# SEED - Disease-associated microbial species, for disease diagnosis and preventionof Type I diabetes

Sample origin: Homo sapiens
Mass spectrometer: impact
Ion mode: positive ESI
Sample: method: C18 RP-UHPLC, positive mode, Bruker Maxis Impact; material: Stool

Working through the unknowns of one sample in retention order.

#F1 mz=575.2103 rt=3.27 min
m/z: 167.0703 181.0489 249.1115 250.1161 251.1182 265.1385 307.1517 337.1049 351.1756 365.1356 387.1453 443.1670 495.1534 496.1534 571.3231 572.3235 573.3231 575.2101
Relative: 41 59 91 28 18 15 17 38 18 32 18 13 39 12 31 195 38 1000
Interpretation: Ion formula C27H36NaO12+; adduct and structure open.
Peak formulas, by exact mass: 575.2101 precursor | 495.1534 C23H27O12+ (C4H9Na lost) | 443.1670 C22H28NaO8+ | 365.1356 C20H22NaO5+ | 337.1049 C18H18NaO5+ | 265.1385 C13H22NaO4+ | 181.0489 C9H9O4+ | 167.0703 C9H11O3+

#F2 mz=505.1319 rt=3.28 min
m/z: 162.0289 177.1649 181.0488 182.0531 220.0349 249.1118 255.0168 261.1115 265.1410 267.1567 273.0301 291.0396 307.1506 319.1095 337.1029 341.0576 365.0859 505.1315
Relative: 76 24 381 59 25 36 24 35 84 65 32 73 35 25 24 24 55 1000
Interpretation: Tentative composition C22H26NaO12+.
Peak formulas, by exact mass: 505.1315 precursor | 181.0488 C9H9O4+ | 177.1649 C13H21+
Structure candidates for C22H26O12 [M+Na]+, most likely first: 11% 4-Hydroxy-2-methoxyphenol 1-O-(6-O-syringoyl)glucoside, COc1cc(O)ccc1OC1OC(COC(=O)c2cc(OC)c(O)c(OC)c2)C(O)C(O)C1O | 10% COc1cc(OC2OC(COC(=O)c3cc(OC)c(O)c(OC)c3)C(O)C(O)C2O)ccc1O | 79% none of these

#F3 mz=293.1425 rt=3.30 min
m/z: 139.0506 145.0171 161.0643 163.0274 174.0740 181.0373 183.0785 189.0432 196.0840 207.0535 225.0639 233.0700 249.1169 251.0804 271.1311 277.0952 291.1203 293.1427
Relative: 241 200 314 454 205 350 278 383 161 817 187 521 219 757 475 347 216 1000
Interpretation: Reads as calcium adduct ion (CaC15H25O3+).

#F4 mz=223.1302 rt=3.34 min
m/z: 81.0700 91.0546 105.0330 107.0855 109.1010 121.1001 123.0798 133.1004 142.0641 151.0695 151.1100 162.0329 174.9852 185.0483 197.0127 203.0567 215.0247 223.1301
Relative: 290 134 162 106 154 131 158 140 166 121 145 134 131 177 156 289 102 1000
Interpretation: Tentative composition C11H20NaO3+.

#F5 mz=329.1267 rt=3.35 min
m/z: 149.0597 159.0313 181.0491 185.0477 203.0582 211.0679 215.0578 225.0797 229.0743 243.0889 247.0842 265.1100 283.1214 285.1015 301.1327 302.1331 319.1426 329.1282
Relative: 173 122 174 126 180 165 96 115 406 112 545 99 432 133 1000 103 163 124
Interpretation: Precursor loses CO to 301.1327, CH2O2 to 283.1214, C6H12O6 to 149.0597. Ranked ion formulas (unconfirmed): C13H21N4O4S+ (92% of fragment height).

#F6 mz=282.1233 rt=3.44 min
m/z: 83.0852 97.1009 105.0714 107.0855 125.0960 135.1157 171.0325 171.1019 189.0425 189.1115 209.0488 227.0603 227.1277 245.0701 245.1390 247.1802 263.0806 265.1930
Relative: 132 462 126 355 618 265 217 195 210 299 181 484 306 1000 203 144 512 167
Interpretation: Small ions: 97.1009 C7H13+, 83.0852 C6H11+. Ranked ion formulas (unconfirmed): C16H16N3O2+ (52% of fragment height).

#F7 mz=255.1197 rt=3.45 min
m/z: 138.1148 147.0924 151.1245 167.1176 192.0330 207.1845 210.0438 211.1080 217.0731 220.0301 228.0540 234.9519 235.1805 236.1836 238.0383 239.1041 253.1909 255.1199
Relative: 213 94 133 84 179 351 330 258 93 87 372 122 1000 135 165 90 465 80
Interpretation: No confident match or formula.

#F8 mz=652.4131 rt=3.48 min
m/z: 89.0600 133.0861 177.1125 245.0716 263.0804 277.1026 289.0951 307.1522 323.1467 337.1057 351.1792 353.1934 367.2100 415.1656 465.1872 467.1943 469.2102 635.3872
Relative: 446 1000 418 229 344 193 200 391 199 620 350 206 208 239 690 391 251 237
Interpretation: Tentative composition C28H62NO15+.
Peak formulas, by exact mass: 635.3872 C28H59O15+ (NH3 lost) | 467.1943 C16H35O15+ | 353.1934 C19H29O6+ | 351.1792 C19H27O6+ | 323.1467 C17H23O6+ | 307.1522 C17H23O5+ | 177.1125 C8H17O4+ | 133.0861 C6H13O3+ | 89.0600 C4H9O2+

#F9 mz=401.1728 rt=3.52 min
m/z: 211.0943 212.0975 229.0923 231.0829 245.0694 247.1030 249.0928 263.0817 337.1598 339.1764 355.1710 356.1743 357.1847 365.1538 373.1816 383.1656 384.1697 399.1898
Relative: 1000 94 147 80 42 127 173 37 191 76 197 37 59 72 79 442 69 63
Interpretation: Ranked ion formulas (unconfirmed): C18H29N2O6S+ (94% of fragment height).

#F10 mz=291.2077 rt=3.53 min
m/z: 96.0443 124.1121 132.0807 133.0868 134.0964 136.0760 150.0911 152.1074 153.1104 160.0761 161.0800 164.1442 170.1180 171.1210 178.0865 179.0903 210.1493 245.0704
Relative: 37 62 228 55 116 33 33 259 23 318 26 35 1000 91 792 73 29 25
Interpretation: Tentative composition C17H27N2O2+. This scan alone may not settle the call.
Peak formulas, by exact mass: 178.0865 C10H12NO2+ | 170.1180 C9H16NO2+ | 160.0761 C10H10NO+ | 152.1074 C9H14NO+ | 134.0964 C9H12N+ | 132.0807 C9H10N+ | 124.1121 C8H14N+

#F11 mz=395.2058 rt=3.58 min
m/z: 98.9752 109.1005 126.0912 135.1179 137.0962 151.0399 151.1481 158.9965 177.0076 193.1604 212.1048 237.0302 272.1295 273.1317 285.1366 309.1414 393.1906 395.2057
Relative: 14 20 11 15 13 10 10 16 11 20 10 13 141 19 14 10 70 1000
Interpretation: Ion formula C19H32NaO7+; adduct and structure open. Another ion of the same compound would help confirm this.

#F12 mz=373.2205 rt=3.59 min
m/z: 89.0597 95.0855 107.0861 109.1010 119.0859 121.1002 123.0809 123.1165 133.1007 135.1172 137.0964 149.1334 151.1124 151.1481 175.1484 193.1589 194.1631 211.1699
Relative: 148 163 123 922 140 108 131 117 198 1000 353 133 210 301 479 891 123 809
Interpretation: C19H33O7+; most likely C19H32O7 as [M+H]+. No structure assigned.
Peak formulas, by exact mass: 211.1699 C13H23O2+ | 193.1589 C13H21O+ | 175.1484 C13H19+ | 151.1481 C11H19+ | 151.1124 C10H15O+ | 149.1334 C11H17+ | 137.0964 C9H13O+ | 135.1172 C10H15+ | 133.1007 C10H13+ | 123.1165 C9H15+ | 123.0809 C8H11O+ | 121.1002 C9H13+ | 119.0859 C9H11+ | 109.1010 C8H13+ | 107.0861 C8H11+ | 95.0855 C7H11+ | 89.0597 C4H9O2+
Structure candidates for C19H32O7 [M+H]+, most likely first: 12% CC1=CC(=O)CC(C)(C)C1CCC(C)OC1OC(CO)C(O)C(O)C1O | 88% none of these

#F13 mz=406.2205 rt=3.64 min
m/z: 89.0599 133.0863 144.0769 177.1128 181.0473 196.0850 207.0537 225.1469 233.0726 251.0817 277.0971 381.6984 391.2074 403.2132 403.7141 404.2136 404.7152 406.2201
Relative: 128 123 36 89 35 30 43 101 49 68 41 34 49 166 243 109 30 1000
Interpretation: Tentative composition C22H32NO6+. This spectrum alone may not be enough to confirm it.

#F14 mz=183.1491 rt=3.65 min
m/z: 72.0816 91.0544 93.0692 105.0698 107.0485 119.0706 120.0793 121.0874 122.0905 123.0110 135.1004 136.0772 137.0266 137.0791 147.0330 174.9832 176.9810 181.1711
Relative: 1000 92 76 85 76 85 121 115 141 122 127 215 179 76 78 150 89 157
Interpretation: C10H19N2O+; most likely C10H18N2O as [M+H]+. No structure assigned. This scan alone may not settle the call.
Peak formulas, by exact mass: 120.0793 C8H10N+ (C2H9NO lost) | 105.0698 C8H9+ (C2H10N2O lost) | 93.0692 C7H9+ (C3H10N2O lost) | 91.0544 C7H7+ (C3H12N2O lost) | 72.0816 C4H10N+

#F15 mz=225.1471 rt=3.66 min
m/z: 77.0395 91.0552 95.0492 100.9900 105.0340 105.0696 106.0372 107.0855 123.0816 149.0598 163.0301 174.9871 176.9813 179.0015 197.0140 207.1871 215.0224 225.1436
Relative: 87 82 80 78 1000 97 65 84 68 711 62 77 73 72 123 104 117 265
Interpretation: Tentative composition C13H21O3+. This scan alone may not settle the call.

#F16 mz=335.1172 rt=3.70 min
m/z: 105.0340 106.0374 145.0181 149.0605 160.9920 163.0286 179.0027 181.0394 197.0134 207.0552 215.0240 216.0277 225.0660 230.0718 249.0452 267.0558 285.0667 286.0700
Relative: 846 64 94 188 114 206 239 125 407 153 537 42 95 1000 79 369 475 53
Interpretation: Precursor loses C5H8 to 267.0558. Ranked ion formulas (unconfirmed): C15H19N4O3S+ (97% of fragment height).

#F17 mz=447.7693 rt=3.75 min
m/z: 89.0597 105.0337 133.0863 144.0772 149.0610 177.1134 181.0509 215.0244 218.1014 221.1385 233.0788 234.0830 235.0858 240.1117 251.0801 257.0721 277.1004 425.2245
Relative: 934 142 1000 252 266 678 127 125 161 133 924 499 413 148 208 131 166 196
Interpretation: Small ions: 89.0597 C4H9O2+.

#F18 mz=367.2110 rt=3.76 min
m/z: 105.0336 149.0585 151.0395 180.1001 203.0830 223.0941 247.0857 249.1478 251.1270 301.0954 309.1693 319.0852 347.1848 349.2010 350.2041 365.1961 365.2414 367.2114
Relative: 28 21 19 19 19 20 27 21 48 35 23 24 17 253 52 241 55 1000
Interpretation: Tentative composition C18H32NaO6+.

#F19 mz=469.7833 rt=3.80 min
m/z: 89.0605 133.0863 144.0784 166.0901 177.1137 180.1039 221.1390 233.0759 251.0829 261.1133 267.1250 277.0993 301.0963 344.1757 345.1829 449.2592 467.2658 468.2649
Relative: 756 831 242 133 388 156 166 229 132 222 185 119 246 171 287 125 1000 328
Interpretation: Small ions: 89.0605 C4H9O2+.

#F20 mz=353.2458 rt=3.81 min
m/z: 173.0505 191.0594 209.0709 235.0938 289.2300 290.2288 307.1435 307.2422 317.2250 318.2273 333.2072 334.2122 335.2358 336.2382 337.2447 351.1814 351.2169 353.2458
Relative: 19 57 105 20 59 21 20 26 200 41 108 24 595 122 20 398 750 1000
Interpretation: C19H33N2O4+; most likely C19H32N2O4 as [M+H]+. No structure assigned.

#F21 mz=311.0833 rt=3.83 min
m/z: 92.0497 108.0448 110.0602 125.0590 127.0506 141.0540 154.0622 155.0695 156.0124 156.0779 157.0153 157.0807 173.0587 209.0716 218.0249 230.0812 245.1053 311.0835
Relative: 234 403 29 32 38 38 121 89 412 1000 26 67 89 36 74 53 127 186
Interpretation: [M+H]+ of C12H14N4O4S, probably Sulfadimethoxine, COc1cc(NS(=O)(=O)c2ccc(N)cc2)nc(OC)n1. Likely class: Benzene and substituted derivatives.
Peak formulas, by exact mass: 245.1053 C12H13N4O2+ (H2O2S lost) | 156.0124 C6H6NO2S+ (*S(=O)(=O)c1ccc(N)cc1) | 155.0695 C8H11O3+ | 108.0448 C6H6NO+ | 92.0497 C6H6N+ (*c1ccc(N)cc1)
Structure candidates for C12H14N4O4S [M+H]+, most likely first: 79% Sulfadimethoxine, COc1cc(NS(=O)(=O)c2ccc(N)cc2)nc(OC)n1 | 9% sulphamoprine, COc1cc(OC)nc(NS(=O)(=O)c2ccc(N)cc2)n1 | 5% Sulfadoxine, COc1ncnc(NS(=O)(=O)c2ccc(N)cc2)c1OC | 7% none of these

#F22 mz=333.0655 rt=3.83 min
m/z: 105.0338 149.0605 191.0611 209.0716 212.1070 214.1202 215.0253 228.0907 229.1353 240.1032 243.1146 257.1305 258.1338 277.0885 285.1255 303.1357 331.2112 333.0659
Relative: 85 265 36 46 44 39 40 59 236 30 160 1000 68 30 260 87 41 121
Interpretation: Tentative composition C12H14N4NaO4S+. This scan alone may not settle the call. Some main peaks are unassigned, so the spectrum may be mixed.

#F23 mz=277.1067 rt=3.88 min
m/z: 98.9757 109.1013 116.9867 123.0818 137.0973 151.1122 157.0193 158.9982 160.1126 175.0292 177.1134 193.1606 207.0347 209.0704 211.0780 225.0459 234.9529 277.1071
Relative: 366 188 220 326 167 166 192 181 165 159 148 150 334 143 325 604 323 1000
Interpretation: Likely inorganic or metal-containing ion. This scan alone may not settle the call.

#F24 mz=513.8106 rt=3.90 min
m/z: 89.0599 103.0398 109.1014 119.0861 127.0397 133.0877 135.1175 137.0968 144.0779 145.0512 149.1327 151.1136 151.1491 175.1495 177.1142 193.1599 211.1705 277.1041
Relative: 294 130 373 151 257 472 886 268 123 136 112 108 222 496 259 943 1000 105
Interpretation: Small ions: 151.1491 C11H19+, 149.1327 C11H17+, 135.1175 C10H15+, 109.1014 C8H13+, 89.0599 C4H9O2+.

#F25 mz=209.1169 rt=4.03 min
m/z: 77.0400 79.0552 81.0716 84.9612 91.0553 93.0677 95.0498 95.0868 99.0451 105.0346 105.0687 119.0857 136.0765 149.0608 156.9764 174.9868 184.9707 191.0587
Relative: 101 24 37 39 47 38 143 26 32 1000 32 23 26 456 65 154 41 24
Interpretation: C12H17O3+; most likely C12H16O3 as [M+H]+. No structure assigned. This scan alone may not settle the call.
Peak formulas, by exact mass: 149.0608 C9H9O2+ (C3H8O lost) | 105.0346 C7H5O+ | 95.0498 C6H7O+ | 91.0553 C7H7+ | 77.0400 C6H5+
Structure candidates for C12H16O3 [M+H]+, most likely first: 44% 2-propoxyethyl benzoate, CCCOCCOC(=O)c1ccccc1 | 15% 2-propan-2-yloxyethyl benzoate, CC(C)OCCOC(=O)c1ccccc1 | 41% none of these
